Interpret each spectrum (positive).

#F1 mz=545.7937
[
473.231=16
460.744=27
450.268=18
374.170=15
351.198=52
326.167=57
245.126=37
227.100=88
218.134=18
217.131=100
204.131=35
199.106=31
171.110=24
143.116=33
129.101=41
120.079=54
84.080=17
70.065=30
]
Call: Fragments with one fitting formula: 84.080 C5H10N+, 70.065 C4H8N+. Commonly read as 84.080 (lysine or pipecolate immonium), 70.065 (proline immonium), though other structures fit. No confident formula. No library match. Elutes at 3.8 min.

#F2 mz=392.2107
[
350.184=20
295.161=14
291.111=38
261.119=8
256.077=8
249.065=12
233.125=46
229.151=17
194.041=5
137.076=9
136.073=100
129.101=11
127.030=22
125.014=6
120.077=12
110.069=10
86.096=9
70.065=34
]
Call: Fragments with one fitting formula: 86.096 C5H12N+, 70.065 C4H8N+. Commonly read as 70.065 (proline immonium), though other structures fit. No confident formula. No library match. Elutes at 3.1 min.

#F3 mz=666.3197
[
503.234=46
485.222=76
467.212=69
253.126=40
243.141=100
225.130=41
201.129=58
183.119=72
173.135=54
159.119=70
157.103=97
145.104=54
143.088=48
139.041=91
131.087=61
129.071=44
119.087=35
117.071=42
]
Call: Fragments with one fitting formula: 129.071 C10H9+, 117.071 C9H9+. No confident formula. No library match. Elutes at 4.4 min.

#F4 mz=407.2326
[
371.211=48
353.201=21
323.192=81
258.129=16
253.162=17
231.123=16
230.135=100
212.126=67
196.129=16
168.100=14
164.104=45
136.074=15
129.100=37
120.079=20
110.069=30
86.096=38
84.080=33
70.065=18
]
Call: Mass differences fit 2 H2O to 371.211, 3 H2O to 353.201. Fragments with one fitting formula: 86.096 C5H12N+, 84.080 C5H10N+, 70.065 C4H8N+. Commonly read as 86.096 (leucine or isoleucine immonium), 84.080 (lysine or pipecolate immonium), 70.065 (proline immonium), though other structures fit. No confident formula. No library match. Elutes at 2.9 min.

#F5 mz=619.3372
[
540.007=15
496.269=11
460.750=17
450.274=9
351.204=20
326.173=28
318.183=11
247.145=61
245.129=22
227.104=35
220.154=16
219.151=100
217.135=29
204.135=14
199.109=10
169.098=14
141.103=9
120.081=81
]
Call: Fragments with one fitting formula: 120.081 C8H10N+. Commonly read as 120.081 (phenylalanine immonium), though other structures fit. No confident formula. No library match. Elutes at 4.1 min.

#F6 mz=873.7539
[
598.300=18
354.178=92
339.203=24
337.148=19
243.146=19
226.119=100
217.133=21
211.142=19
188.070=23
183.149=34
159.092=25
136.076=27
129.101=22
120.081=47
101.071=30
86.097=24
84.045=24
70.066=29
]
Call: Fragments with one fitting formula: 120.081 C8H10N+, 101.071 C4H9N2O+, 86.097 C5H12N+, 84.045 C4H6NO+, 70.066 C4H8N+. Commonly read as 120.081 (phenylalanine immonium), 86.097 (leucine or isoleucine immonium), 84.045 (glutamate or glutamine fragment), though other structures fit. No confident formula. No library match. Elutes at 4.2 min.

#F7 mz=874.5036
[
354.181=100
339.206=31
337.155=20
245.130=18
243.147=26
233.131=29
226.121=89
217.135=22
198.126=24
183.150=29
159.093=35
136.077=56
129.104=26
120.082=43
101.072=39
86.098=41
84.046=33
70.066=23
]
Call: Fragments with one fitting formula: 136.077 C8H10NO+, 129.104 C6H13N2O+, 120.082 C8H10N+, 101.072 C4H9N2O+, 86.098 C5H12N+, 84.046 C4H6NO+, 70.066 C4H8N+. Commonly read as 136.077 (tyrosine immonium), 120.082 (phenylalanine immonium), 86.098 (leucine or isoleucine immonium), though other structures fit. No confident formula. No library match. Elutes at 4.3 min.

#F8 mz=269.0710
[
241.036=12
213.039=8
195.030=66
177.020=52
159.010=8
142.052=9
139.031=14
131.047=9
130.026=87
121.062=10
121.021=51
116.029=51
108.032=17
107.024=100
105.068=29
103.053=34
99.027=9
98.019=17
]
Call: No confident formula. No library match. Elutes at 3.0 min.

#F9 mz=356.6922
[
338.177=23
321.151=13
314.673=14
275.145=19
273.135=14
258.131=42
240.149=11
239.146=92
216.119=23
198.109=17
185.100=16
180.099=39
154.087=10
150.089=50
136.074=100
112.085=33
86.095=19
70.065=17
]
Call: Fragments with one fitting formula: 86.095 C5H12N+, 70.065 C4H8N+. Commonly read as 86.095 (leucine or isoleucine immonium), 70.065 (proline immonium), though other structures fit. No confident formula. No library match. Elutes at 2.9 min.

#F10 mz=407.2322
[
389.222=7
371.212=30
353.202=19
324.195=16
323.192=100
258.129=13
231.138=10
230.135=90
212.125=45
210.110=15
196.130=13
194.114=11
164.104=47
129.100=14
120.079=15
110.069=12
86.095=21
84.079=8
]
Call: Mass differences fit 2 H2O to 371.212, 3 H2O to 353.202. Ranked ion formulas (unconfirmed): C17H35N4O5S+ 0.20. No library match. Elutes at 2.8 min.

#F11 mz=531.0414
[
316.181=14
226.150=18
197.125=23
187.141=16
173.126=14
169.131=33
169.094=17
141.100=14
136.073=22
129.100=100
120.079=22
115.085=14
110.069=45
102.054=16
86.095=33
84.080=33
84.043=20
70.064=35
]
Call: Fragments with one fitting formula: 102.054 C4H8NO2+, 84.080 C5H10N+, 70.064 C4H8N+. Commonly read as 84.080 (lysine or pipecolate immonium), 70.064 (proline immonium), though other structures fit. No confident formula. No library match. Elutes at 2.9 min.

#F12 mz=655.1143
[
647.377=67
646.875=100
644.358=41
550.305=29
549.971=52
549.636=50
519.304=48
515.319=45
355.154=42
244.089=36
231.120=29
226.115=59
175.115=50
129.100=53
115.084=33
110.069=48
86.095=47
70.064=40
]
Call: Fragments with one fitting formula: 70.064 C4H8N+. Commonly read as 70.064 (proline immonium), though other structures fit. No confident formula. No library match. Elutes at 3.3 min.

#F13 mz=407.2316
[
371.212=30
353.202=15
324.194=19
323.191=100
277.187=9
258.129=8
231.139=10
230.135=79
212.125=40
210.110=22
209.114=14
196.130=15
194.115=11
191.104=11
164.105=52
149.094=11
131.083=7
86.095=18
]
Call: Mass differences fit 2 H2O to 371.212. Ranked ion formulas (unconfirmed): C17H35N4O5S+ 0.11. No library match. Elutes at 2.9 min.

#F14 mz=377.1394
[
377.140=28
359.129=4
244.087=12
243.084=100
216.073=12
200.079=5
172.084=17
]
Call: No confident formula. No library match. Elutes at 3.0 min.

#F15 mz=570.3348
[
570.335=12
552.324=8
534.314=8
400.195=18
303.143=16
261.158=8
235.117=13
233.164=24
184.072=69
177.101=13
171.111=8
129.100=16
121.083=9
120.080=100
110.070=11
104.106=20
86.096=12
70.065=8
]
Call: Fragments with one fitting formula: 104.106 C5H14NO+, 86.096 C5H12N+, 70.065 C4H8N+. Commonly read as 104.106 (choline), though other structures fit. No confident formula. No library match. Elutes at 4.2 min.

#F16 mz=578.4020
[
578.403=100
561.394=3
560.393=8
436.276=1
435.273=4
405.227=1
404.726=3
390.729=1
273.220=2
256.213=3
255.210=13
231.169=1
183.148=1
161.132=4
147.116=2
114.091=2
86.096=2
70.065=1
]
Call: Ion formula probably C33H56NO7+. The call may need more than this one scan. Elutes at 4.1 min.
Peak assignments: 70.065: C4H8N+; 86.096: C5H12N+; 114.091: C6H12NO+; 147.116: C11H15+; 161.132: C12H17+; 255.210: C19H27+; 273.220: C19H29O+; 405.227: C23H33O6+; 435.273: C25H39O6+; 560.393: C33H54NO6+; 578.403: precursor
Candidates for C33H55NO7 [M+H]+, with the chance of each: CC1CCC2(NC1)OC1CC3C4CCC5CC(OC6OC(CO)C(O)C(O)C6O)CCC5(C)C4CCC3(C)C1C2C 0.12; Capsicastrine, CC1CCC(C(C)C2C(O)CC3C4CC=C5CC(OC6OC(CO)C(O)C(O)C6O)CCC5(C)C4CCC32C)NC1 0.05; not listed 0.83

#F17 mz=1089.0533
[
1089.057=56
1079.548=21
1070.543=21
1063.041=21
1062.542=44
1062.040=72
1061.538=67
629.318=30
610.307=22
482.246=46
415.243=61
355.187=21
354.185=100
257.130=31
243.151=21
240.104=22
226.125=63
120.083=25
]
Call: Ion formula probably C70H138NO6+. Elutes at 4.0 min.

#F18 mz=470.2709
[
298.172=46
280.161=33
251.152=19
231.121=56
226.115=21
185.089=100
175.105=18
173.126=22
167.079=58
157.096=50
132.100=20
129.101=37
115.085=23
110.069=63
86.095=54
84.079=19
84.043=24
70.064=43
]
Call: Fragments with one fitting formula: 86.095 C5H12N+, 70.064 C4H8N+. Commonly read as 86.095 (leucine or isoleucine immonium), 70.064 (proline immonium), though other structures fit. No confident formula. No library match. Elutes at 2.8 min.

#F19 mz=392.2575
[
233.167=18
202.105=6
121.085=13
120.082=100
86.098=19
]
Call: Tentatively Phe-Ile-Leu, CCC(C)C(NC(=O)C(N)Cc1ccccc1)C(=O)NC(CC(C)C)C(=O)O or a related isomer (C21H33N3O4, [M+H]+). Likely class: Polypeptides. Elutes at 3.9 min.
Peak assignments: 120.082: C8H10N+; 233.167: C14H21N2O+

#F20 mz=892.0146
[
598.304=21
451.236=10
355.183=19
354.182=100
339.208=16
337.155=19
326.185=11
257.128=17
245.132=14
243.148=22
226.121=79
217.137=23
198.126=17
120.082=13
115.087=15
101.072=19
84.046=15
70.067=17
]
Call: Fragments with one fitting formula: 115.087 C5H11N2O+, 101.072 C4H9N2O+, 84.046 C4H6NO+, 70.067 C4H8N+. Commonly read as 84.046 (glutamate or glutamine fragment), 70.067 (proline immonium), though other structures fit. No confident formula. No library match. Elutes at 4.4 min.

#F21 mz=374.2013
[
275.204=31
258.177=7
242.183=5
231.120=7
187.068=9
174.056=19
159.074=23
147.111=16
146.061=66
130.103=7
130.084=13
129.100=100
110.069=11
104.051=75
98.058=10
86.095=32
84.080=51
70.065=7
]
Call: Fragments with one fitting formula: 86.095 C5H12N+, 84.080 C5H10N+, 70.065 C4H8N+. Commonly read as 86.095 (leucine or isoleucine immonium), 84.080 (lysine or pipecolate immonium), though other structures fit. No confident formula. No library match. Elutes at 2.8 min.

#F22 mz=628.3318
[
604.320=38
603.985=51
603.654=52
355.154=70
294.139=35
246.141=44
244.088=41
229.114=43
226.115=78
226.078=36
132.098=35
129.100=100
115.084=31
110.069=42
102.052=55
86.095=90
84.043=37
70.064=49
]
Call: Fragments with one fitting formula: 70.064 C4H8N+. Commonly read as 70.064 (proline immonium), though other structures fit. No confident formula. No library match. Elutes at 3.2 min.

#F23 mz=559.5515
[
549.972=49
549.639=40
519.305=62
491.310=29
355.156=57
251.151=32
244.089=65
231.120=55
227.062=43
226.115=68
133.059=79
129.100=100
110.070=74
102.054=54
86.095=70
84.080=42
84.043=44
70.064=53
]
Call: Fragments with one fitting formula: 102.054 C4H8NO2+, 84.080 C5H10N+, 70.064 C4H8N+. Commonly read as 84.080 (lysine or pipecolate immonium), 70.064 (proline immonium), though other structures fit. No confident formula. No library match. Elutes at 2.8 min.

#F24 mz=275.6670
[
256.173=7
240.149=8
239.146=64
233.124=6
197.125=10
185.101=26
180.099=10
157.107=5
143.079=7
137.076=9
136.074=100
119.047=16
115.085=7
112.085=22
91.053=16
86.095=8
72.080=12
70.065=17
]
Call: Fragments with one fitting formula: 72.080 C4H10N+, 70.065 C4H8N+. Commonly read as 70.065 (proline immonium), though other structures fit. No confident formula. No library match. Elutes at 2.9 min.

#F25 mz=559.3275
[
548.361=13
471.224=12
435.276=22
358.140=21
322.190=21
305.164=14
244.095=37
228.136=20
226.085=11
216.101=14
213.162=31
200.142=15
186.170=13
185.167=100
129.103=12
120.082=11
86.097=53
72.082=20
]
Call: Fragments with one fitting formula: 129.103 C6H13N2O+, 86.097 C5H12N+, 72.082 C4H10N+. Commonly read as 86.097 (leucine or isoleucine immonium), though other structures fit. No confident formula. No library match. Elutes at 3.9 min.

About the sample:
Source given for the study: food metagenome
Acquired on: maXis
Preparation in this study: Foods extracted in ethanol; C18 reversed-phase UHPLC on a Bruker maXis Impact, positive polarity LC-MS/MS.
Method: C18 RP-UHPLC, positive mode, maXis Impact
Material: food
Dose: 1x dilution
Extract: ethanol
Dataset: FOOD Project - Plate 1
Accession: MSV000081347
